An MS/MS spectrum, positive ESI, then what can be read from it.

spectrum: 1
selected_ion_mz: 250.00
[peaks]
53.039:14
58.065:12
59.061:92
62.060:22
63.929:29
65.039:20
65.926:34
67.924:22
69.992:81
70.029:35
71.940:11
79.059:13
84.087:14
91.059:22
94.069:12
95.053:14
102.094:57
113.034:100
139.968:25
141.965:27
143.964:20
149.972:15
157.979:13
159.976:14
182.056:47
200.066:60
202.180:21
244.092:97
Likely inorganic or metal-containing ion. This scan alone may not settle the call. Elutes at 6.8 min.

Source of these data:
Source given for the study: Air samples (PM2.5)
Mass spectrometer: Q Exactive HF-X
Sample metadata: material: PM2.5 air particulate; extract: water (water-soluble organic compounds)
Data set: MCOH LC-Orbitrap HRMS ESI+ WSOC Dataset
Tags: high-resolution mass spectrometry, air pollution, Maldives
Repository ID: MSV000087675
